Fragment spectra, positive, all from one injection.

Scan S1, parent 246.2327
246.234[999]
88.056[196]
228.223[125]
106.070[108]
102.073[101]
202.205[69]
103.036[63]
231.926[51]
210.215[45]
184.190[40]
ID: Mass differences fit H2O to 228.223. Observed at 212 s.

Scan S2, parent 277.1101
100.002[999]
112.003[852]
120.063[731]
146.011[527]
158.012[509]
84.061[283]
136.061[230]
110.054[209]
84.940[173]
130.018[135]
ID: Not annotated. Observed at 129 s.

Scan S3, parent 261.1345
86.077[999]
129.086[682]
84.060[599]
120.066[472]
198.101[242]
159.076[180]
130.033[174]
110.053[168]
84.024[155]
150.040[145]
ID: Unknown. Observed at 132 s.

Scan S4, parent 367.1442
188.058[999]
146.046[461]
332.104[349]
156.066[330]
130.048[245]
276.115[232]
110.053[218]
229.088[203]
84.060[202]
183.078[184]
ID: No annotation. Observed at 108 s.

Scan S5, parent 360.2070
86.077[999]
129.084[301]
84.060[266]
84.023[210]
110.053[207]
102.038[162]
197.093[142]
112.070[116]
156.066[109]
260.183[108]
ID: Fragments with one fitting formula: 156.066 C7H10NO3+. Observed at 135 s.

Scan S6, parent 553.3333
244.119[999]
245.104[624] [C12H13N4O2+]
136.059[230]
147.061[216]
211.132[194] [C12H19O3+]
183.136[192] [C7H15N6+]
120.064[177]
283.136[90] [C7H19N6O6+]
553.332[86] [precursor]
86.077[81]
ID: Ion C26H45N6O7+, likely [M+H]+ of C26H44N6O7; structure open. This scan alone may not settle the call. Observed at 150 s.

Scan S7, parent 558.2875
171.063[999]
147.060[719]
430.230[519] [C18H32N5O7+]
188.057[350] [C8H6N5O+]
284.151[292] [C15H18N5O+]
260.151[290] [C13H18N5O+]
136.046[247]
247.104[229] [C8H15N4O5+]
304.122[179]
400.191[167]
ID: Ion C23H40N7O9+, likely [M+H]+ of C23H39N7O9; structure open. This scan alone may not settle the call. Observed at 122 s.

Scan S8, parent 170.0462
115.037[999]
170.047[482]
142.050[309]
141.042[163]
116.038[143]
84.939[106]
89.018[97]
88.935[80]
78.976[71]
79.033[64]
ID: Mass differences fit CO to 142.050. Fragments with one fitting formula: 142.050 C6H8NO3+. Observed at 118 s.

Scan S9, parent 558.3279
263.130[999] [C16H15N4+]
360.186[937] [C14H26N5O6+]
361.189[207]
264.134[179]
171.135[72]
126.039[59] [C2H8NO5+]
195.100[52]
199.132[41]
86.077[39]
362.193[34]
ID: [M+H]+ of C29H43N5O6; a weak lead is CC(C)C(N)C(=O)NC(C(=O)N1CCCC1C(=O)N1CCCC1C(=O)NC(Cc1ccccc1)C(=O)O)C(C)C or something close to it. This scan alone may not settle the call. Observed at 166 s.
Ranked candidates for C29H43N5O6 [M+H]+: CC(C)C(N)C(=O)NC(C(=O)N1CCCC1C(=O)N1CCCC1C(=O)NC(Cc1ccccc1)C(=O)O)C(C)C (60%); something else (40%)

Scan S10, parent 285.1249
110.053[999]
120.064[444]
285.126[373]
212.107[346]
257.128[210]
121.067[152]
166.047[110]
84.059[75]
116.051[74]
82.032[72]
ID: Best ion formula, uncertain: C11H22N2NaO3S+. Another ion of the same compound would help confirm this. Observed at 112 s.

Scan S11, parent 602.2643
217.121[999]
245.117[396] [C15H17O3+]
116.051[376]
340.132[345] [C15H22N3O4S+]
120.063[151]
86.077[124]
294.175[116] [C14H24N5S+]
218.121[110] [C10H20NO2S+]
360.192[110]
263.126[109]
ID: Ion C29H40N5O7S+, likely [M+H]+ of C29H39N5O7S; structure open. This scan alone may not settle the call. Observed at 191 s.
Ranked candidates for C29H39N5O7S [M+H]+: CSCCC(NC(=O)C1CCC(=O)N1)C(=O)N1CCCC1C(=O)NC(Cc1ccccc1)C(=O)N1CCCC1C(=O)O (in silico) (20%); something else (80%)

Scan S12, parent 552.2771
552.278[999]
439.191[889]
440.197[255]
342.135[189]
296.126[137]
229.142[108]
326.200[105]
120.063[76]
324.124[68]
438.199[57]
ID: Best ion formula, uncertain: C27H39N5NaO6+. This scan alone may not settle the call. Observed at 172 s.

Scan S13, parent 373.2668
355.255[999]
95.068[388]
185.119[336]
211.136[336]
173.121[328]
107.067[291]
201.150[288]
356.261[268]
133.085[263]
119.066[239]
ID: Mass differences fit H2O to 355.255. Observed at 325 s.

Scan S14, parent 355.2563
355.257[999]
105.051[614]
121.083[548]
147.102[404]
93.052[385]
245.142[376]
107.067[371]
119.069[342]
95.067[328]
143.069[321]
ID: Fragments with one fitting formula: 147.102 C7H15O3+, 119.069 C5H11O3+. Observed at 275 s.

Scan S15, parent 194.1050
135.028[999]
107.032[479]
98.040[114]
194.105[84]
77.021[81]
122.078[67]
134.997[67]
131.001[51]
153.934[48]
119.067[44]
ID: Best ion formula, uncertain: C8H12N5O+. This scan alone may not settle the call. Much of the strong signal is not assigned to this ion. Observed at 217 s.

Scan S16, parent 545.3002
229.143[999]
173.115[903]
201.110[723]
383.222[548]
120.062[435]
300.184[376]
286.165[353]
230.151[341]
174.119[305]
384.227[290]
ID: Tentative formulas, best first: C25H45N4O7S+ 0.11. Observed at 198 s.

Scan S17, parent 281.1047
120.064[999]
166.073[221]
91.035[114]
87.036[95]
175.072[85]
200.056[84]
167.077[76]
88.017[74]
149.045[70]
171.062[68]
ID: Likely magnesium adduct ion: MgC11H19N3O2S+. Observed at 122 s.

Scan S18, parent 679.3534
408.232[999]
436.225[954]
266.115[623] [C13H12N7+]
244.118[576]
679.352[531] [precursor]
110.052[503]
155.072[401] [C11H9N+•]
323.141[401]
409.234[250]
267.086[225]
ID: Best ion formula, uncertain: C29H47N10O9+. This scan alone may not settle the call. Observed at 122 s.
Ranked candidates for C29H46N10O9 [M+H]+: CC(C)CC(NC(=O)CNC(=O)C(CCC(N)=O)NC(=O)C(N)Cc1cnc[nH]1)C(=O)N1CCCC1C(=O)NC(CCC(N)=O)C(=O)O (25%); CC(NC(=O)C(NC(=O)C(Cc1cnc[nH]1)NC(=O)C(N)CCC(N)=O)C(C)C)C(=O)N1CCCC1C(=O)NC(CCC(N)=O)C(=O)O (in silico) (4%); something else (71%)

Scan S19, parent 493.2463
447.241[999] [C26H31N4O3+]
465.248[845] [C26H33N4O4+]
431.273[538]
466.258[241]
429.235[189]
483.258[156]
448.235[136]
355.255[113]
411.211[106]
432.273[96]
ID: Best ion formula, uncertain: C27H33N4O5+. This scan alone may not settle the call. Observed at 284 s.

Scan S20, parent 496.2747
183.136[999]
266.104[809] [C14H12N5O+]
351.198[601]
86.076[277]
155.067[199] [C3H11N2O5+]
184.141[173]
183.063[167] [C7H9N3O3+•]
238.107[160] [C12H16NO4+]
352.197[154] [C16H26N5O4+]
169.120[154]
ID: Best ion formula, uncertain: C23H38N5O7+. This scan alone may not settle the call. Observed at 166 s.

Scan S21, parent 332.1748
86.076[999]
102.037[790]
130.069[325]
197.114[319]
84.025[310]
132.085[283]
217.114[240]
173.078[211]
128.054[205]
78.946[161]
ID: Not annotated. Observed at 130 s.

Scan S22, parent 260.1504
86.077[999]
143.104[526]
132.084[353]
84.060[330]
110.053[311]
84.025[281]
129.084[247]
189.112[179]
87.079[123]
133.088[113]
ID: No annotation. Observed at 109 s.

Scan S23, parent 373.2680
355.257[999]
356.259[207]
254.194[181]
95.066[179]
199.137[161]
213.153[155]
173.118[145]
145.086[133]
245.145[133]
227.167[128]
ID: Mass differences fit H2O to 355.257. Fragments with one fitting formula: 173.118 C9H17O3+. Tentative formulas, best first: C19H37N2O5+ 0.44. Observed at 275 s.

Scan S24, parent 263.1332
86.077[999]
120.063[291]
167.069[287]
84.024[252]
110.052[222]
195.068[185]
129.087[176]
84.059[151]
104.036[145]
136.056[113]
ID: Not annotated. Observed at 125 s.

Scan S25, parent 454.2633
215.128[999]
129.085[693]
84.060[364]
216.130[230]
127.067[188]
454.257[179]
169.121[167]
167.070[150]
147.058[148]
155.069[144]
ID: Not annotated. Observed at 105 s.

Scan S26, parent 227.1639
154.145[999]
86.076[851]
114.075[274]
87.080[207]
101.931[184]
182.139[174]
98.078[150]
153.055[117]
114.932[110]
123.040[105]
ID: Unassigned. Observed at 192 s.

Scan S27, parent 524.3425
169.120[999]
197.117[629] [C11H17O3+]
185.152[348]
213.148[263] [C12H21O3+]
310.207[199] [C11H28N5O5+]
86.077[154]
312.183[137]
116.053[124]
215.130[110]
129.087[109]
ID: Ion formula C26H46N5O6+; adduct and structure open. Likely class: Polypeptides. This scan alone may not settle the call. Observed at 163 s.

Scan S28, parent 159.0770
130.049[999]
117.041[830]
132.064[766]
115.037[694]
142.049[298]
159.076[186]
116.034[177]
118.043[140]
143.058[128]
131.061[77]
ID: Mass differences fit NH3 to 142.049. Fragments with one fitting formula: 142.049 C6H8NO3+, 116.034 C4H6NO3+. Observed at 116 s.

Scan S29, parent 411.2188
215.128[999] [C12H15N4+]
169.120[936]
197.116[578] [C9H15N3O2+•]
155.066[571]
102.037[533]
167.064[504]
272.152[410] [C16H20N2O2+•]
367.227[408] [C22H28FN4+]
195.064[385]
84.024[341] [C4H3FN+]
ID: Ion C23H28FN4O2+, likely [M+H]+ of C23H27FN4O2; structure open. This scan alone may not settle the call. Observed at 178 s.
Ranked candidates for C23H27FN4O2 [M+H]+: Famitinib, CCN(CC)CCN1CCc2[nH]c(C=C3C(=O)Nc4ccc(F)cc43)c(C)c2C1=O (37%); something else (63%)

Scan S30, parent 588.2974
285.110[999]
202.070[802] [C8H12NO5+]
303.122[602] [C17H19O5+]
187.094[502]
286.111[151]
268.081[148]
384.178[140]
275.125[131]
257.117[119] [C16H17O3+]
259.096[115]
ID: Best ion formula, uncertain: C24H42N7O10+. This scan alone may not settle the call. Observed at 116 s.

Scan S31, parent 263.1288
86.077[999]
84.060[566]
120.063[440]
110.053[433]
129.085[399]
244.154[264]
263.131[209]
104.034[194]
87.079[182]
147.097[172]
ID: No annotation. Observed at 141 s.

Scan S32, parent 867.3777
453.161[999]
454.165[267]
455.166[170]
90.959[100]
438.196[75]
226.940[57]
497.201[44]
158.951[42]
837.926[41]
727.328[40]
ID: Best ion formula, uncertain: C44H60NaO16+. Observed at 318 s.

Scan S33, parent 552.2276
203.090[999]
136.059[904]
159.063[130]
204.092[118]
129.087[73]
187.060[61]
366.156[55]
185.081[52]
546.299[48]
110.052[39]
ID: Best ion formula, uncertain: C23H38NO14+. This scan alone may not settle the call. Observed at 128 s.

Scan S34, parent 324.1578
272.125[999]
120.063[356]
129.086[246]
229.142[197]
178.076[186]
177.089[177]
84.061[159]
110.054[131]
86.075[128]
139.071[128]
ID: Best ion formula, uncertain: C20H22NO3+. This scan alone may not settle the call. Much of the strong signal is not assigned to this ion. Observed at 120 s.

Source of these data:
Acquired on: maXis
Study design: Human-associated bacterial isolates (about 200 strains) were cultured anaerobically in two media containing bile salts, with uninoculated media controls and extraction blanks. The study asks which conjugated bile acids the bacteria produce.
Strain: Propionibacterium acnes HL005PA3
Time: 72 h anaerobic incubation
Run type: medium control
Medium: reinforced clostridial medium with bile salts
Extract: methanol
Method: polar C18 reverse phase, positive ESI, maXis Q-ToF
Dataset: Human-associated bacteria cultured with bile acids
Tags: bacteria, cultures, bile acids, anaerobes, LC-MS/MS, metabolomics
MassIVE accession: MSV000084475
